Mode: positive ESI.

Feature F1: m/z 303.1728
mass: 181.108 h: 0.06; mass: 180.103 h: 1.00 id: C10H14NO2+; mass: 138.093 h: 0.13 id: C8H12NO+; mass: 134.098 h: 0.05 id: C9H12N+; mass: 124.077 h: 0.23 id: C7H10NO+; mass: 121.089 h: 0.05; mass: 120.082 h: 0.16 id: C8H10N+; mass: 110.072 h: 0.07; mass: 96.082 h: 0.05 id: C6H10N+
Assignment: Ion formula probably C17H23N2O3+. It comes off at 3.7 min.

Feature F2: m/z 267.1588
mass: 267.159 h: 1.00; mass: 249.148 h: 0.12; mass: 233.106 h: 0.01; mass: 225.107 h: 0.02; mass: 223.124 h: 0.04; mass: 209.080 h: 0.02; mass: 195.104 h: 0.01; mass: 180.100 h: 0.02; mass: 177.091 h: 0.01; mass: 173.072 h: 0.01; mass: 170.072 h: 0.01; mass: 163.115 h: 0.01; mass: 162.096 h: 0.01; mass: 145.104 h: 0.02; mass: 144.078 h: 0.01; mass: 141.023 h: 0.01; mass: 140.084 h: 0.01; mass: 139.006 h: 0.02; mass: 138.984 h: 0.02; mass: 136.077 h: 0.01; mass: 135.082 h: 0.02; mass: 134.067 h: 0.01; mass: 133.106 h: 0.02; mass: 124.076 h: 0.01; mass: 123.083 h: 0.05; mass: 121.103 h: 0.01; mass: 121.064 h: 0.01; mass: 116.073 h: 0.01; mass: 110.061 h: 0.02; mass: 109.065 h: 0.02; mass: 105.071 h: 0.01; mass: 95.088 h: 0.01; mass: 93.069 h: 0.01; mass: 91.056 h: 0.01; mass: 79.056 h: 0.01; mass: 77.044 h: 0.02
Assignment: Ion C15H23O4+, likely [M+H]+ of C15H22O4; structure open. It comes off at 3.9 min.

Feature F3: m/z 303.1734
mass: 259.143 h: 0.09 id: C15H19N2O2+; mass: 181.107 h: 0.09; mass: 180.103 h: 1.00 id: C10H14NO2+; mass: 164.072 h: 0.10 id: C9H10NO2+; mass: 162.093 h: 0.06 id: C10H12NO+; mass: 138.093 h: 0.18 id: C8H12NO+; mass: 136.077 h: 0.11 id: C8H10NO+; mass: 124.077 h: 0.33 id: C7H10NO+; mass: 121.089 h: 0.08; mass: 120.082 h: 0.10 id: C8H10N+; mass: 96.082 h: 0.09 id: C6H10N+
Assignment: Ion formula probably C17H23N2O3+. It comes off at 3.9 min.

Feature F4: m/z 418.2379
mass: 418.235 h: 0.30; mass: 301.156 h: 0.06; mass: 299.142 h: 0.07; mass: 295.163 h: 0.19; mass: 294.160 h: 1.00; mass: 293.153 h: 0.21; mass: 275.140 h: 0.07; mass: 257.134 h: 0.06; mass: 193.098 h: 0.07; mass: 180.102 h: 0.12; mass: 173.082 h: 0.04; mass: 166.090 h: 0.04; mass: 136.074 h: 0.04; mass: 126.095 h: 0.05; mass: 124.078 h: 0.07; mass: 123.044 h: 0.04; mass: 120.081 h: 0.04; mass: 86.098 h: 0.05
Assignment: Fragments with one fitting formula: 124.078 C7H10NO+, 86.098 C5H12N+. It comes off at 4.0 min.

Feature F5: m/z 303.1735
mass: 181.108 h: 0.12; mass: 180.104 h: 1.00 id: C10H14NO2+; mass: 162.093 h: 0.04 id: C10H12NO+; mass: 138.093 h: 0.18 id: C8H12NO+; mass: 136.076 h: 0.04 id: C8H10NO+; mass: 134.098 h: 0.04 id: C9H12N+; mass: 125.080 h: 0.04; mass: 124.077 h: 0.40 id: C7H10NO+; mass: 121.089 h: 0.09; mass: 120.082 h: 0.11 id: C8H10N+
Assignment: Ion formula probably C17H23N2O3+. It comes off at 4.0 min.

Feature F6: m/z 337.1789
mass: 182.083 h: 0.14 id: C9H12NO3+; mass: 165.075 h: 0.08; mass: 164.072 h: 1.00 id: C9H10NO2+; mass: 136.077 h: 0.32 id: C8H10NO+; mass: 124.077 h: 0.11 id: C7H10NO+
Assignment: Ion formula probably C17H25N2O5+. This scan alone may not settle the call. It comes off at 4.0 min.

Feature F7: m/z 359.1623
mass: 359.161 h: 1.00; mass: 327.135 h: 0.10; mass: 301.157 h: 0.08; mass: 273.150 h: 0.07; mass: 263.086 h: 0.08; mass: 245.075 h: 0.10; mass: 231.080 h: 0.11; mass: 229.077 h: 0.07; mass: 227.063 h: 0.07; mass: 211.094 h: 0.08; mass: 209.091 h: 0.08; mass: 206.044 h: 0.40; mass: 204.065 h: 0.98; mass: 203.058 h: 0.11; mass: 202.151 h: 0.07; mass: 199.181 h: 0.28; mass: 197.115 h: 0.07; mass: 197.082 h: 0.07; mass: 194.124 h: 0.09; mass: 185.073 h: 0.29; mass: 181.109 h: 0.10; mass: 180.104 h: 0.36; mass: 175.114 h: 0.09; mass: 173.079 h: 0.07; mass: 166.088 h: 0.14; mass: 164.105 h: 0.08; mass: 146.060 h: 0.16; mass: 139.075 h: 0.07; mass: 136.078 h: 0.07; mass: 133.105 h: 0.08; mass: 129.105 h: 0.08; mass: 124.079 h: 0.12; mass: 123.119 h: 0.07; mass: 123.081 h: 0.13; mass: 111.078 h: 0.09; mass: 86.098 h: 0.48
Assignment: Mass differences fit CH4O to 327.135. Fragments with one fitting formula: 123.119 C9H15+, 86.098 C5H12N+. It comes off at 4.0 min.

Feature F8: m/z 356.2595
mass: 211.183 h: 0.25 id: C12H23N2O+; mass: 184.191 h: 0.05; mass: 183.188 h: 0.49; mass: 155.120 h: 0.19; mass: 127.124 h: 0.06 id: C7H15N2+; mass: 100.113 h: 0.06 id: C6H14N+; mass: 99.101 h: 0.07; mass: 98.098 h: 1.00 id: C6H12N+; mass: 86.098 h: 0.13 id: C5H12N+
Assignment: Ion formula probably C18H34N3O4+. It comes off at 4.1 min.

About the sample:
Organism: Homo sapiens
Acquired on: maXis
Preparation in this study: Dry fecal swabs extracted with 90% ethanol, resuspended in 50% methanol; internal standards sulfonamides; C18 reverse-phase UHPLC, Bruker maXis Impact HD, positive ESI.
Material: feces (swab extract)
Extract: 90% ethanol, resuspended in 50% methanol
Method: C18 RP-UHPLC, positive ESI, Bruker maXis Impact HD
Project: feeding study
Tags: human, fecal, swab wash test
Accession: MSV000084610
